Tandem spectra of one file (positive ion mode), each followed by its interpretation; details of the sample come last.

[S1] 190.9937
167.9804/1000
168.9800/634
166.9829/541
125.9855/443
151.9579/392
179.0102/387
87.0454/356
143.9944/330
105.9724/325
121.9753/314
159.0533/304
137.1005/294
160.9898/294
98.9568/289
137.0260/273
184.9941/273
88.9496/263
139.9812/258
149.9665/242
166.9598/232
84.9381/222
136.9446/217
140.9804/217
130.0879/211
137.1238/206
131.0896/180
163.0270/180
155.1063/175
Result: No confident formula. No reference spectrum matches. Elutes at 54 s.

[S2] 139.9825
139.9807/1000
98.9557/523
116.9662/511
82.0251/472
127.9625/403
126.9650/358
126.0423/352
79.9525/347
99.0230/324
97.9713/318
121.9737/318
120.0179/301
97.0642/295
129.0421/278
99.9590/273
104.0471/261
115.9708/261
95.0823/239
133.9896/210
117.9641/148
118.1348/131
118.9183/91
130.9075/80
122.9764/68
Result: Reads as inorganic or metal-containing ion. This scan alone may not settle the call. Estimated probability 0.73. Elutes at 60 s.

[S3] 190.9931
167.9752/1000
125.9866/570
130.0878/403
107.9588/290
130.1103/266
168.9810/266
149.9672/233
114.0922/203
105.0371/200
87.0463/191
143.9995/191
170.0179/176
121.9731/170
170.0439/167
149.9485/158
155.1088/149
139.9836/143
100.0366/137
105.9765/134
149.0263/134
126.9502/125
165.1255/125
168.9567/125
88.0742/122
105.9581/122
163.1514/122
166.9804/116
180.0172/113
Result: No confident formula. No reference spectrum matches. Elutes at 59 s.

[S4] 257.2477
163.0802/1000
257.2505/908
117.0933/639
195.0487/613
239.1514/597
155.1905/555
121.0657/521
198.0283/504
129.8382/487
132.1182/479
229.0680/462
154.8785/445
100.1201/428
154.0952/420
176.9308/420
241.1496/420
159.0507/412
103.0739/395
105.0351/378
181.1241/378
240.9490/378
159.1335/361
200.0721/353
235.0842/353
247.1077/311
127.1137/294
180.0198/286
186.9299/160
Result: Ion formula probably C16H33O2+. This scan alone may not settle the call. Some main peaks are unassigned, so the spectrum may be mixed. Elutes at 59 s.

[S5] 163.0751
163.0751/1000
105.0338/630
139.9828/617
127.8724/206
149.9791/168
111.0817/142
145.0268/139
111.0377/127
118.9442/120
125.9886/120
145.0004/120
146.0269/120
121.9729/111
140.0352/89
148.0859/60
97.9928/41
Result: Ion formula probably C10H11O2+. This scan alone may not settle the call. Elutes at 50 s.

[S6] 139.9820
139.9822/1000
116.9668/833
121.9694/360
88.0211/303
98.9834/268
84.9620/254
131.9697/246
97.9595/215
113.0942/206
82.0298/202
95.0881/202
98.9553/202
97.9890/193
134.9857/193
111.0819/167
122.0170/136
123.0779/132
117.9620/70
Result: Reads as inorganic or metal-containing ion. This scan alone may not settle the call. Estimated probability 0.67. Elutes at 62 s.

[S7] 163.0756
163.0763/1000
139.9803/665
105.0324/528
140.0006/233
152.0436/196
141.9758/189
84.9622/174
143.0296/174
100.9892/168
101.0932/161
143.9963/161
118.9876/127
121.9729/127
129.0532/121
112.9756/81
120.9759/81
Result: Ion formula probably C10H11O2+. This scan alone may not settle the call. Some main peaks are unassigned, so the spectrum may be mixed. Elutes at 51 s.

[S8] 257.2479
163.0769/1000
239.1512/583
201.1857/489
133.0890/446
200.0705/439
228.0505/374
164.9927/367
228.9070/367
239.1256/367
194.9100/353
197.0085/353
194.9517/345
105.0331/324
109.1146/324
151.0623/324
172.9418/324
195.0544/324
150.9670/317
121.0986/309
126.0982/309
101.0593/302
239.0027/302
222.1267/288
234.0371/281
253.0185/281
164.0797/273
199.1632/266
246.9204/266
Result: Neutral losses: C4H8 to 201.1857. No confident formula. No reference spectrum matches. Elutes at 64 s.

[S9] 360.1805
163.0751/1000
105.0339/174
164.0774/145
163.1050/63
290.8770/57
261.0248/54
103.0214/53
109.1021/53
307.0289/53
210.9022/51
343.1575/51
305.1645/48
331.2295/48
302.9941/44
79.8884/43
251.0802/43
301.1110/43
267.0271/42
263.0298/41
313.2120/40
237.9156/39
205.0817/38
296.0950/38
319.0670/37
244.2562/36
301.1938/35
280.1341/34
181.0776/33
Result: Ion formula probably C20H26NO5+. Estimated probability 0.85. Elutes at 55 s.
Fragment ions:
- 105.0339 C7H5O+
- 109.1021 C8H13+
- 163.0751 C10H11O2+
- 343.1575 C20H23O5+ loss of NH3

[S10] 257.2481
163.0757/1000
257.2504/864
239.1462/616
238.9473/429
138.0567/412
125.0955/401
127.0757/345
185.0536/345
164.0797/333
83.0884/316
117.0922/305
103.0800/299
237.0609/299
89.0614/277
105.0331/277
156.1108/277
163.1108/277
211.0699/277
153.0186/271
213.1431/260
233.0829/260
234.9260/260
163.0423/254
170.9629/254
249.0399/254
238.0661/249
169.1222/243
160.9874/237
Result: Ion formula probably C16H33O2+. This scan alone may not settle the call. Some main peaks are unassigned, so the spectrum may be mixed. Elutes at 73 s.

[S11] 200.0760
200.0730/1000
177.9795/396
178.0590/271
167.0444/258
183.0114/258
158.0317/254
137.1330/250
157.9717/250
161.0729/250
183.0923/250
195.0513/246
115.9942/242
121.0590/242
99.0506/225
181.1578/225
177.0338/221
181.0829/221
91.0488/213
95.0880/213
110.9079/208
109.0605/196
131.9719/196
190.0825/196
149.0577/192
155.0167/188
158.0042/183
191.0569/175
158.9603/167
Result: Neutral losses: C2H7N to 155.0167. No confident formula. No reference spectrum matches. Elutes at 71 s.

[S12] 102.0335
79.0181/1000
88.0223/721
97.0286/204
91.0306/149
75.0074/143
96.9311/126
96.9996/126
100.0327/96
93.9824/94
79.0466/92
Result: No confident formula. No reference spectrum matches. Elutes at 64 s.

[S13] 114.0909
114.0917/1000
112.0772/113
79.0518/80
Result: Ion formula C6H12NO+; adduct and structure open. This scan alone may not settle the call. Elutes at 66 s.

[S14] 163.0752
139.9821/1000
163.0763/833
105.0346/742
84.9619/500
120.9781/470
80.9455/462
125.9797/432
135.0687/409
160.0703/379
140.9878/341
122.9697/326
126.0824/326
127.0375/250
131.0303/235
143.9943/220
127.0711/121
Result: Ion formula probably C10H11O2+. This scan alone may not settle the call. Some main peaks are unassigned, so the spectrum may be mixed. Elutes at 49 s.

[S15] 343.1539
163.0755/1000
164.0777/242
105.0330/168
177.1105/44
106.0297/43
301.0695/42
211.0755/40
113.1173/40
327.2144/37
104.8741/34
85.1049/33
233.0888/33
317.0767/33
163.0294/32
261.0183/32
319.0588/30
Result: [M+H]+ of C20H22O5; best candidate, uncertain: Di(propylene glycol) dibenzoate, CC(COCC(C)OC(=O)c1ccccc1)OC(=O)c1ccccc1. This scan alone may not settle the call. Estimated probability 0.59. Elutes at 52 s.
Fragment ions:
- 105.0330 C7H5O+
- 163.0755 C10H11O2+
- 211.0755 C14H11O2+
Chance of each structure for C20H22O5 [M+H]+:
- Di(propylene glycol) dibenzoate, CC(COCC(C)OC(=O)c1ccccc1)OC(=O)c1ccccc1: 0.59
- 2-(2-benzoyloxypropoxy)propyl benzoate, CC(COC(=O)c1ccccc1)OCC(C)OC(=O)c1ccccc1: 0.07
- 3-(3-benzoyloxypropoxy)propyl benzoate, O=C(OCCCOCCCOC(=O)c1ccccc1)c1ccccc1: 0.06
- none of these: 0.28

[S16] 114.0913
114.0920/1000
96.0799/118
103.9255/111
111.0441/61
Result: C6H12NO+; most likely C6H11NO as [M+H]+. No structure assigned. Elutes at 54 s.

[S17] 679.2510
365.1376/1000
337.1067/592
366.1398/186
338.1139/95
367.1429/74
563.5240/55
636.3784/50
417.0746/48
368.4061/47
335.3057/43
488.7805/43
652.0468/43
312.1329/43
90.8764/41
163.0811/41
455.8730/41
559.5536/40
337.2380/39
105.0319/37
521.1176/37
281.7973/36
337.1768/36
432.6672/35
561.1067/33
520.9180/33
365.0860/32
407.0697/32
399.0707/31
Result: No confident formula. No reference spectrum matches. Elutes at 54 s.

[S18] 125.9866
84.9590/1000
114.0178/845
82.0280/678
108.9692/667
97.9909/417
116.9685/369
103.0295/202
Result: Neutral losses: CO to 97.9909. No confident formula. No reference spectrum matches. Elutes at 49 s.

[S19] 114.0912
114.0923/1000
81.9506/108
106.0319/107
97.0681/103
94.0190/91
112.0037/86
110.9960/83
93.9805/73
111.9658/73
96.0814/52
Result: Ion formula probably C6H12NO+. Elutes at 63 s.

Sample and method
Organism or sample type: Homo sapiens
Acquired on: maXis (Bruker Daltonics maXis series)
Preparation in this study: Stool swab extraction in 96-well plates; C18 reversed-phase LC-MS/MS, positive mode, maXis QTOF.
Material: human stool
Data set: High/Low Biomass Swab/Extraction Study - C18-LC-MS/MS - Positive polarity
Tags: HighBiomass, LowBiomass
